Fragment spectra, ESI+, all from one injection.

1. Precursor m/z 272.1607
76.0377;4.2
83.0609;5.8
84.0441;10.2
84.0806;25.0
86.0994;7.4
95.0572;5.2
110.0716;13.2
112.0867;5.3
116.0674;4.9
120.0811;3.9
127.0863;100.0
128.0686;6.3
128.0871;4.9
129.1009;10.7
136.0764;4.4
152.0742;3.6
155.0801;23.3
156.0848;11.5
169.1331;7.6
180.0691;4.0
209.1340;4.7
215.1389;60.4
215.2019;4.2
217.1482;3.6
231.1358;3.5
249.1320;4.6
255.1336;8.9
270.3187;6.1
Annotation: [M+H]+ of C12H21N3O4; a weak lead is Gly-Pro-Val, CC(C)C(NC(=O)C1CCCN1C(=O)CN)C(=O)O or something close to it. RT 1.1 min.
Peak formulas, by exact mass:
- m/z 255.1336 C12H19N2O4+
- m/z 215.1389 C10H19N2O3+
- m/z 169.1331 C9H17N2O+
- m/z 136.0764 C8H10NO+
- m/z 127.0863 C6H11N2O+
- m/z 112.0867 C5H10N3+
- m/z 110.0716 C5H8N3+
- m/z 84.0806 C5H10N+
- m/z 84.0441 C4H6NO+
- m/z 83.0609 C4H7N2+
Possible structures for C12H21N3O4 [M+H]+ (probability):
- Gly-Pro-Val, CC(C)C(NC(=O)C1CCCN1C(=O)CN)C(=O)O 0.65
- none of these 0.35

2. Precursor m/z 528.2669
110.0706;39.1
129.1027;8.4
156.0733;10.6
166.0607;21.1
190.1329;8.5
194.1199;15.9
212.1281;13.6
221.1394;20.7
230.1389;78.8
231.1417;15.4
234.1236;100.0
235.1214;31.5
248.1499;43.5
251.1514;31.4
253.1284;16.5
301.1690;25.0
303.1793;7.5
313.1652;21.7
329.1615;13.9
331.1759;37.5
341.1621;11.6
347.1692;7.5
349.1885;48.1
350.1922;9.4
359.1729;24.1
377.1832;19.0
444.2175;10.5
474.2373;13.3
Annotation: Likely formula C23H37N5O9 ([M+H]+, ion C23H38N5O9+). RT 1.1 min.
Peak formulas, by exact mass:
- m/z 474.2373 C23H32N5O6+
- m/z 359.1729 C20H25NO5+•
- m/z 347.1692 C16H27O8+
- m/z 341.1621 C20H23NO4+•
- m/z 329.1615 C19H23NO4+•
- m/z 313.1652 C16H25O6+
- m/z 303.1793 C15H27O6+
- m/z 301.1690 C21H21N2+
- m/z 235.1214 C13H17NO3+•
- m/z 234.1236 C12H16N3O2+
- m/z 212.1281 C11H18NO3+
- m/z 190.1329 C11H16N3+
- m/z 166.0607 C7H8N3O2+
- m/z 129.1027 C6H13N2O+
- m/z 110.0706 C5H8N3+
Possible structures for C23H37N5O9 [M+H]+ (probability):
- CC(C)CC(NCC(=O)C(O)C(O)C(O)CO)C(=O)NC(Cc1cnc[nH]1)C(=O)N1CCCC1C(=O)O (in silico) 0.17
- CCC(C)C(NCC(=O)C(O)C(O)C(O)CO)C(=O)NC(Cc1cnc[nH]1)C(=O)N1CCCC1C(=O)O (in silico) 0.03
- none of these 0.80

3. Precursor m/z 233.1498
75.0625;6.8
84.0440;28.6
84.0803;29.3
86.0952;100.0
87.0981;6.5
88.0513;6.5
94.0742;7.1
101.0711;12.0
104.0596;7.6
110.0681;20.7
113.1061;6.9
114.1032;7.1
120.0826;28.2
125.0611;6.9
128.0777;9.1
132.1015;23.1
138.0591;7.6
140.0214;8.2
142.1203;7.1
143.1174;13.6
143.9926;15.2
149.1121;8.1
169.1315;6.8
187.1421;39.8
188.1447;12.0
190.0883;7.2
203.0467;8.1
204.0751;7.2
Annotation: Likely formula C10H20N2O4 ([M+H]+, ion C10H21N2O4+). RT 1.1 min.

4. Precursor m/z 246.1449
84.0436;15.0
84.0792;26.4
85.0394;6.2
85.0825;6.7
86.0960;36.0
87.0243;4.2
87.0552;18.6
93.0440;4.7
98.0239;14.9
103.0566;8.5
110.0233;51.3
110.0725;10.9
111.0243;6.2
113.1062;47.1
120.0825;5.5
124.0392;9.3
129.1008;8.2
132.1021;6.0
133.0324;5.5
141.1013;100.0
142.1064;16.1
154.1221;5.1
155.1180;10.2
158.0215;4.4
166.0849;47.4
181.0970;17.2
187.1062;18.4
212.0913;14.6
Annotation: [M+H]+ of C10H19N3O4; a weak lead is Asn-Leu, CC(C)CC(NC(=O)C(N)CC(N)=O)C(=O)O or something close to it. RT 1.1 min.
Peak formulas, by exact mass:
- m/z 181.0970 C9H13N2O2+
- m/z 155.1180 C8H15N2O+
- m/z 154.1221 C9H16NO+
- m/z 141.1013 C7H13N2O+
- m/z 132.1021 C6H14NO2+
- m/z 124.0392 C6H6NO2+
- m/z 110.0233 C5H4NO2+
- m/z 98.0239 C4H4NO2+
- m/z 93.0440 C5H5N2+
- m/z 87.0552 C3H7N2O+
- m/z 86.0960 C5H12N+
- m/z 85.0394 C3H5N2O+
- m/z 84.0436 C4H6NO+
Possible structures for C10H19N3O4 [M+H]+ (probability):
- Asn-Leu, CC(C)CC(NC(=O)C(N)CC(N)=O)C(=O)O 0.62
- Asparaginyl-Isoleucine, CCC(C)C(NC(=O)C(N)CC(N)=O)C(=O)O 0.04
- none of these 0.34

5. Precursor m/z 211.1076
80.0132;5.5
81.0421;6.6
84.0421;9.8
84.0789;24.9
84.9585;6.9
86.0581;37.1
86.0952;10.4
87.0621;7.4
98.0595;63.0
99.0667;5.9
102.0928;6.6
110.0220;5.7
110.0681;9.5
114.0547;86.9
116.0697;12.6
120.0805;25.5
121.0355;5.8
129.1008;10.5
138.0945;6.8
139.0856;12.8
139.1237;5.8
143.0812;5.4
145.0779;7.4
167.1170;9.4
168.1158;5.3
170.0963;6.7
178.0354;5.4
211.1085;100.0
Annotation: Composition C10H15N2O3+; not identified further. This scan alone may not settle the call. RT 1.1 min.
Peak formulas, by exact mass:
- m/z 211.1085 C10H15N2O3+ (precursor)
- m/z 167.1170 C9H15N2O+
- m/z 143.0812 C6H11N2O2+
- m/z 139.1237 C8H15N2+
- m/z 139.0856 C7H11N2O+
- m/z 120.0805 C8H10N+
- m/z 116.0697 C5H10NO2+
- m/z 114.0547 C5H8NO2+
- m/z 98.0595 C5H8NO+
- m/z 80.0132 C4H2NO+
Possible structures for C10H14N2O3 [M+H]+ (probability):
- Cyclic-Pro-hyp, O=C1C2CC(O)CN2C(=O)C2CCCN12 0.13
- none of these 0.87

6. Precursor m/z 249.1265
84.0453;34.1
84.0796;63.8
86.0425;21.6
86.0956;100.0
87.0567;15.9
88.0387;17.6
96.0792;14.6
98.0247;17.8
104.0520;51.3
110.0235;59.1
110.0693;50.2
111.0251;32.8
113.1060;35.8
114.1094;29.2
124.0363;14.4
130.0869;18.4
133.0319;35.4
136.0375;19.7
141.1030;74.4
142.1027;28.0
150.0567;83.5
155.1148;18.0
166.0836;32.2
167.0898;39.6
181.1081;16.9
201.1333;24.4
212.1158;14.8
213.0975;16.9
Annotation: Tentative composition C10H21N2O3S+. This scan alone may not settle the call. RT 1.2 min.

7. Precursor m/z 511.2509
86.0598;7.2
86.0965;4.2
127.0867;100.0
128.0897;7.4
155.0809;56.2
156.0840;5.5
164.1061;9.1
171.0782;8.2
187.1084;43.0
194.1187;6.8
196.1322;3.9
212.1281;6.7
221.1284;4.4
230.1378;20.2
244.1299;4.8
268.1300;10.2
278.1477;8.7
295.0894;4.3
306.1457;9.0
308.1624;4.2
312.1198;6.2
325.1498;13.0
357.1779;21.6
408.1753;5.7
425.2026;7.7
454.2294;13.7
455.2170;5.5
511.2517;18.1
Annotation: [M+H]+ of C22H34N6O8; a weak lead is CC(NC(=O)C1CCCN1C(=O)CNC(=O)C1CC(O)CN1C(=O)C1CCCN1C(=O)CN)C(=O)O or something close to it. RT 1.2 min.
Peak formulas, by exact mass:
- m/z 511.2517 C22H35N6O8+ (precursor)
- m/z 454.2294 C20H32N5O7+
- m/z 425.2026 C19H29N4O7+
- m/z 408.1753 C19H26N3O7+
- m/z 357.1779 C15H25N4O6+
- m/z 325.1498 C14H21N4O5+
- m/z 312.1198 C13H18N3O6+
- m/z 306.1457 C15H20N3O4+
- m/z 295.0894 C8H15N4O8+
- m/z 268.1300 C12H18N3O4+
- m/z 244.1299 C10H18N3O4+
- m/z 230.1378 C11H20NO4+
- m/z 221.1284 C12H17N2O2+
- m/z 212.1281 C11H18NO3+
- m/z 194.1187 C11H16NO2+
- m/z 187.1084 C8H15N2O3+
- m/z 164.1061 C10H14NO+
- m/z 155.0809 C7H11N2O2+
- m/z 127.0867 C6H11N2O+
- m/z 86.0965 C5H12N+
- m/z 86.0598 C4H8NO+
Possible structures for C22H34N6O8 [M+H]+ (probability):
- CC(NC(=O)C1CCCN1C(=O)CNC(=O)C1CC(O)CN1C(=O)C1CCCN1C(=O)CN)C(=O)O 0.69
- none of these 0.31

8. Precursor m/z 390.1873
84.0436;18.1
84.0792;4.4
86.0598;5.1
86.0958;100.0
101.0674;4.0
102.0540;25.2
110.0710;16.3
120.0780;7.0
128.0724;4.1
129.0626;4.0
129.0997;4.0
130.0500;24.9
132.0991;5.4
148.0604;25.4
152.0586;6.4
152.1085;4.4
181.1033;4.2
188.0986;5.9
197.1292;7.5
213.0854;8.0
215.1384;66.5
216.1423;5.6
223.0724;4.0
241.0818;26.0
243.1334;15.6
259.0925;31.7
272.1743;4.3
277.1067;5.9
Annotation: [M+H]+ of C16H27N3O8; a weak lead is Leu-Glu-Glu, CC(C)CC(N)C(=O)NC(CCC(=O)O)C(=O)NC(CCC(=O)O)C(=O)O or something close to it. Likely class: Polypeptides. RT 1.2 min.
Peak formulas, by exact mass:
- m/z 277.1067 C15H17O5+
- m/z 259.0925 C10H15N2O6+
- m/z 243.1334 C11H19N2O4+
- m/z 241.0818 C10H13N2O5+
- m/z 215.1384 C10H19N2O3+
- m/z 197.1292 C10H17N2O2+
- m/z 148.0604 C5H10NO4+
- m/z 130.0500 C5H8NO3+
- m/z 110.0710 C5H8N3+
- m/z 102.0540 C4H8NO2+
- m/z 86.0958 C5H12N+
- m/z 86.0598 C4H8NO+
- m/z 84.0436 C4H6NO+
Possible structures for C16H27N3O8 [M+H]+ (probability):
- Leu-Glu-Glu, CC(C)CC(N)C(=O)NC(CCC(=O)O)C(=O)NC(CCC(=O)O)C(=O)O 0.40
- Ile-Glu-Glu, CCC(C)C(N)C(=O)NC(CCC(=O)O)C(=O)NC(CCC(=O)O)C(=O)O 0.06
- none of these 0.54

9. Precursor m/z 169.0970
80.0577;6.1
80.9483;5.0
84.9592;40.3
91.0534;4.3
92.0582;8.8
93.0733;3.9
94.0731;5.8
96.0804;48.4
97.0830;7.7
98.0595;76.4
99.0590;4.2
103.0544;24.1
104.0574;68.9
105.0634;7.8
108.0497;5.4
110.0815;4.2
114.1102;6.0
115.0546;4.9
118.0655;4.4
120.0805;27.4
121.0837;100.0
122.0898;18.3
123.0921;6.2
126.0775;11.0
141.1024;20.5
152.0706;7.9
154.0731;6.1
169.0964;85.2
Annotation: Tentative composition C8H13N2O2+. RT 1.2 min.

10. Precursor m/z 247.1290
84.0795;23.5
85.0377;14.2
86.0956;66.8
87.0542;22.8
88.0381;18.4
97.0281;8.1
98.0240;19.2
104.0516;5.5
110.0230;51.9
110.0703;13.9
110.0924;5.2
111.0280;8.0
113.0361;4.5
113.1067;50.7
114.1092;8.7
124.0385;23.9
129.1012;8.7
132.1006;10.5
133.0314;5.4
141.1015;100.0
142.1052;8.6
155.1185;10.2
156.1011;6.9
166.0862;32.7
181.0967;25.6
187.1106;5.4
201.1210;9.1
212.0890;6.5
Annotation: [M+H]+ of C10H18N2O5; a weak lead is aspartylleucine, CC(C)CC(NC(=O)C(N)CC(=O)O)C(=O)O or something close to it. RT 1.2 min.
Peak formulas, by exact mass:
- m/z 181.0967 C9H13N2O2+
- m/z 166.0862 C9H12NO2+
- m/z 156.1011 C8H14NO2+
- m/z 155.1185 C8H15N2O+
- m/z 141.1015 C7H13N2O+
- m/z 124.0385 C6H6NO2+
- m/z 113.1067 C6H13N2+
- m/z 110.0230 C5H4NO2+
- m/z 98.0240 C4H4NO2+
- m/z 97.0281 C5H5O2+
- m/z 86.0956 C5H12N+
Possible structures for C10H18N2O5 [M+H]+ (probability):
- aspartylleucine, CC(C)CC(NC(=O)C(N)CC(=O)O)C(=O)O 0.58
- Asp-Ile, CCC(C)C(NC(=O)C(N)CC(=O)O)C(=O)O 0.04
- none of these 0.38

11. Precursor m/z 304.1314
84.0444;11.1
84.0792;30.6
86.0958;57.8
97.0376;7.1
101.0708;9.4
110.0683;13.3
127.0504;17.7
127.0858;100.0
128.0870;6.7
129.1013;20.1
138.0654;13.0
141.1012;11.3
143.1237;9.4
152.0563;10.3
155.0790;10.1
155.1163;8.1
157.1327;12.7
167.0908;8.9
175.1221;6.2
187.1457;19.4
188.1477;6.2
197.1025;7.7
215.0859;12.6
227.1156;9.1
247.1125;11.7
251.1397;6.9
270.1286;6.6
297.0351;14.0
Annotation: Likely formula C12H21N3O4S ([M+H]+, ion C12H22N3O4S+). This scan alone may not settle the call. RT 1.2 min.
Peak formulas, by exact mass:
- m/z 247.1125 C10H19N2O3S+
- m/z 215.0859 C9H15N2O2S+
- m/z 175.1221 C11H15N2+
- m/z 157.1327 C8H17N2O+
- m/z 141.1012 C7H13N2O+
- m/z 138.0654 C6H8N3O+
- m/z 129.1013 C6H13N2O+
- m/z 127.0858 C6H11N2O+
- m/z 127.0504 C5H7N2O2+
- m/z 101.0708 C4H9N2O+
- m/z 86.0958 C5H12N+
- m/z 84.0444 C4H6NO+
Possible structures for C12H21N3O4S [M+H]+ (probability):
- Gly-Pro-Met, CSCCC(NC(=O)C1CCCN1C(=O)CN)C(=O)O 0.20
- none of these 0.80

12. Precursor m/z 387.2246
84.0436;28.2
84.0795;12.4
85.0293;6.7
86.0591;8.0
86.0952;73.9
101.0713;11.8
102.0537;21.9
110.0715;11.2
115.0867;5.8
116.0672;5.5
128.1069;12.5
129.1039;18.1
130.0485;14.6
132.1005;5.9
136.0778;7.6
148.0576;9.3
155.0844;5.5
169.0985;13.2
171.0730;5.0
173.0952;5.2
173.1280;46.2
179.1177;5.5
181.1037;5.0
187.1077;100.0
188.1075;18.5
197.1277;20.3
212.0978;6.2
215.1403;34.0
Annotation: Tentative composition C17H31N4O6+. RT 1.2 min.
Peak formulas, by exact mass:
- m/z 197.1277 C10H17N2O2+
- m/z 188.1075 C12H14NO+
- m/z 187.1077 C8H15N2O3+
- m/z 179.1177 C10H15N2O+
- m/z 173.1280 C8H17N2O2+
- m/z 173.0952 C12H13O+
- m/z 128.1069 C7H14NO+
- m/z 115.0867 C5H11N2O+
- m/z 110.0715 C5H8N3+
- m/z 101.0713 C4H9N2O+
- m/z 85.0293 C4H5O2+
- m/z 84.0436 C4H6NO+

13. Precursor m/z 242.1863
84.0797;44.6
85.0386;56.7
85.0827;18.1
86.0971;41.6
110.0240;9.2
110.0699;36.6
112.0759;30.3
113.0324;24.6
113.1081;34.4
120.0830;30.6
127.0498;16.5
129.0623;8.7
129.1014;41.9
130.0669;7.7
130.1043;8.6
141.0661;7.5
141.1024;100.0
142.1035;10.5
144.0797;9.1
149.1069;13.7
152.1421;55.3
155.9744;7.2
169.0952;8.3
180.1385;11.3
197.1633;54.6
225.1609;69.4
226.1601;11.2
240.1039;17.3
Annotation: Composition C12H24N3O2+; not identified further. This scan alone may not settle the call. RT 1.3 min.
Peak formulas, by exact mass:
- m/z 225.1609 C12H21N2O2+
- m/z 180.1385 C11H18NO+
- m/z 149.1069 C9H13N2+
- m/z 141.1024 C7H13N2O+
- m/z 141.0661 C6H9N2O2+
- m/z 129.1014 C6H13N2O+
- m/z 127.0498 C5H7N2O2+
- m/z 113.1081 C6H13N2+
- m/z 112.0759 C6H10NO+
- m/z 110.0240 C5H4NO2+
- m/z 86.0971 C5H12N+
- m/z 85.0386 C3H5N2O+
Possible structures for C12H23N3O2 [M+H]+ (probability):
- 3-(4-aminobutyl)-6-(2-methylpropyl)piperazine-2,5-dione, CC(C)CC1NC(=O)C(CCCCN)NC1=O 0.12
- none of these 0.88

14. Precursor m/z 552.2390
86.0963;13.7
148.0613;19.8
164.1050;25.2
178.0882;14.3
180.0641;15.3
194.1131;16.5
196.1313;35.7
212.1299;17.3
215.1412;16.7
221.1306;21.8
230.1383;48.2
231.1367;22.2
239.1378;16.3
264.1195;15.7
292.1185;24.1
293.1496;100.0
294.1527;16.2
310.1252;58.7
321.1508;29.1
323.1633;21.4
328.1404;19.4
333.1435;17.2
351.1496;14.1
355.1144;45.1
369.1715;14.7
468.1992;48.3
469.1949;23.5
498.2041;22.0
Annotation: Tentative composition C22H38N3O13+. This scan alone may not settle the call. RT 1.3 min.
Peak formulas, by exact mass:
- m/z 498.2041 C19H34N2O13+•
- m/z 468.1992 C21H30N3O9+
- m/z 333.1435 C14H23NO8+•
- m/z 328.1404 C15H22NO7+
- m/z 323.1633 C21H23O3+
- m/z 310.1252 C10H20N3O8+
- m/z 293.1496 C15H21N2O4+
- m/z 292.1185 C15H18NO5+
- m/z 264.1195 C9H18N3O6+
- m/z 239.1378 C12H19N2O3+
- m/z 230.1383 C11H20NO4+
- m/z 215.1412 C13H17N3+•
- m/z 212.1299 C14H16N2+•
- m/z 194.1131 C6H16N3O4+
- m/z 148.0613 C5H10NO4+
- m/z 86.0963 C5H12N+

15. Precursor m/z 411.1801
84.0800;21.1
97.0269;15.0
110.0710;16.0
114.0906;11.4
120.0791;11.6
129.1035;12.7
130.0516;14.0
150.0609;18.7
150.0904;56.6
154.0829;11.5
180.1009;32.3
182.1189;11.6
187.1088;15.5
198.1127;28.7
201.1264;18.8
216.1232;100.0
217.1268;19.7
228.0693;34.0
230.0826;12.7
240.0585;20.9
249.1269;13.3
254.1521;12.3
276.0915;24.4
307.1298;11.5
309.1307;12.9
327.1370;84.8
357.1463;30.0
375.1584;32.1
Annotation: Likely formula C16H30N2O8S ([M+H]+, ion C16H31N2O8S+). RT 1.3 min.
Peak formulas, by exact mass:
- m/z 375.1584 C16H27N2O6S+
- m/z 357.1463 C16H25N2O5S+
- m/z 327.1370 C15H23N2O4S+
- m/z 309.1307 C11H21N2O8+
- m/z 307.1298 C15H19N2O5+
- m/z 276.0915 C11H18NO5S+
- m/z 254.1521 C14H22O4+•
- m/z 249.1269 C10H21N2O3S+
- m/z 216.1232 C10H18NO4+
- m/z 201.1264 C14H17O+
- m/z 198.1127 C10H16NO3+
- m/z 187.1088 C8H15N2O3+
- m/z 180.1009 C10H14NO2+
- m/z 150.0904 C9H12NO+
- m/z 130.0516 C8H6N2+•
- m/z 114.0906 C6H12NO+
- m/z 84.0800 C5H10N+
Possible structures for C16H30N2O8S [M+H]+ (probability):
- CSCCC(NC(=O)C(NCC(=O)C(O)C(O)C(O)CO)C(C)C)C(=O)O (in silico) 0.09
- CSCCC(NC(=O)C(NCC1(O)OCC(O)C(O)C1O)C(C)C)C(=O)O (in silico) 0.04
- none of these 0.87

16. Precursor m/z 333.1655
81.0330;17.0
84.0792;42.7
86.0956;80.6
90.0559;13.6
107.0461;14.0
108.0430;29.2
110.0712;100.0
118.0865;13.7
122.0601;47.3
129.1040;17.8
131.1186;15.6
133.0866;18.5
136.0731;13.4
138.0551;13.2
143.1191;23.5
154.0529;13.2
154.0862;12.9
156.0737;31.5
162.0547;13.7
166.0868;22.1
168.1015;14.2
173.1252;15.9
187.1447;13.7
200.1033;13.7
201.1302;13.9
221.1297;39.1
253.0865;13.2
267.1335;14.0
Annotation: Tentative composition C14H25N2O7+. Another ion of the same compound would help confirm this. RT 1.3 min.
Peak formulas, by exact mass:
- m/z 267.1335 C13H19N2O4+
- m/z 221.1297 C12H17N2O2+
- m/z 187.1447 C9H19N2O2+
- m/z 168.1015 C9H14NO2+
- m/z 166.0868 C9H12NO2+
- m/z 162.0547 C9H8NO2+
- m/z 154.0862 C8H12NO2+
- m/z 154.0529 C10H6N2+•
- m/z 138.0551 C7H8NO2+
- m/z 133.0866 C6H13O3+
- m/z 131.1186 C6H15N2O+
- m/z 122.0601 C7H8NO+
- m/z 118.0865 C5H12NO2+
- m/z 90.0559 C3H8NO2+
- m/z 86.0956 C5H12N+
- m/z 81.0330 C5H5O+

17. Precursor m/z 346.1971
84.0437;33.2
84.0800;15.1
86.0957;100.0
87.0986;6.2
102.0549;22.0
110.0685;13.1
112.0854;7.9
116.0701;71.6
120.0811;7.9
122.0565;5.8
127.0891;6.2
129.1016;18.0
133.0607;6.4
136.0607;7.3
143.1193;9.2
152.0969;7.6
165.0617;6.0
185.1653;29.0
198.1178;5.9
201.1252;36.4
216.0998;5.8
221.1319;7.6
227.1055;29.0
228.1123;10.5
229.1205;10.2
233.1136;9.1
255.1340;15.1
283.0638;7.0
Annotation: Likely formula C15H27N3O6 ([M+H]+, ion C15H28N3O6+). RT 1.3 min.
Peak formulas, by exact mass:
- m/z 255.1340 C12H19N2O4+
- m/z 233.1136 C9H17N2O5+
- m/z 229.1205 C13H15N3O+•
- m/z 228.1123 C13H14N3O+
- m/z 227.1055 C13H13N3O+•
- m/z 201.1252 C12H15N3+•
- m/z 185.1653 C10H21N2O+
- m/z 136.0607 C4H10NO4+
- m/z 133.0607 C4H9N2O3+
- m/z 129.1016 C6H13N2O+
- m/z 120.0811 C8H10N+
- m/z 116.0701 C5H10NO2+
- m/z 102.0549 C4H8NO2+
- m/z 86.0957 C5H12N+
- m/z 84.0800 C5H10N+
- m/z 84.0437 C4H6NO+

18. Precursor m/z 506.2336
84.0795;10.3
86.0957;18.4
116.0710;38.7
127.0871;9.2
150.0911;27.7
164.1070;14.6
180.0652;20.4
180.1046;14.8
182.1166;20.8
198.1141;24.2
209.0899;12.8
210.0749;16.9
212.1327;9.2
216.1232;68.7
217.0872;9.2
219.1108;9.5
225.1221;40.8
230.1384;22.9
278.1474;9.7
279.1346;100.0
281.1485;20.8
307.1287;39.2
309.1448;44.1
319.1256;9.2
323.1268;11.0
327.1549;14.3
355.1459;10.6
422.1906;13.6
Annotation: Likely formula C21H35N3O11 ([M+H]+, ion C21H36N3O11+). RT 1.3 min.
Peak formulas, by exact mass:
- m/z 422.1906 C20H28N3O7+
- m/z 327.1549 C15H23N2O6+
- m/z 309.1448 C15H21N2O5+
- m/z 281.1485 C14H21N2O4+
- m/z 279.1346 C14H19N2O4+
- m/z 230.1384 C11H20NO4+
- m/z 225.1221 C11H17N2O3+
- m/z 216.1232 C10H18NO4+
- m/z 210.0749 C10H12NO4+
- m/z 198.1141 C13H14N2+•
- m/z 182.1166 C10H16NO2+
- m/z 180.0652 C9H10NO3+
- m/z 164.1070 C10H14NO+
- m/z 150.0911 C9H12NO+
- m/z 127.0871 C6H11N2O+
- m/z 116.0710 C5H10NO2+
- m/z 86.0957 C5H12N+
Possible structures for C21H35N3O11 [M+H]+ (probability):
- CC(C)C(NCC(=O)C(O)C(O)C(O)CO)C(=O)NC(CCC(=O)O)C(=O)N1CCCC1C(=O)O (in silico) 0.13
- none of these 0.87

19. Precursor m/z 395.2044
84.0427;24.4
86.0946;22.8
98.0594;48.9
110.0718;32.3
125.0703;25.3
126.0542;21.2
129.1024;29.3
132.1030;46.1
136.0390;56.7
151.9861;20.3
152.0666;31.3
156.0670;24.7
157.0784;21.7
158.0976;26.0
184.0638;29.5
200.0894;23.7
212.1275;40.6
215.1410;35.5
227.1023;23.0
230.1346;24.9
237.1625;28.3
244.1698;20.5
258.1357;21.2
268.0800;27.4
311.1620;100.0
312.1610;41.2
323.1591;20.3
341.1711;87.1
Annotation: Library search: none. No formula scored well. Precursor loses 3 H2O to 341.1711, C6H12O6 to 215.1410. By mass alone: 129.1024 C6H13N2O+. RT 1.3 min.

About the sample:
Organism: Cutibacterium acnes
Mass spectrometer: maXis
Strain: Propionibacterium acnes HL082PA2
Time: 72 h anaerobic incubation
Medium: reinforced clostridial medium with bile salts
Extract: methanol
Method: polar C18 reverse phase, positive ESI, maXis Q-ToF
Material: bacterial culture
Project: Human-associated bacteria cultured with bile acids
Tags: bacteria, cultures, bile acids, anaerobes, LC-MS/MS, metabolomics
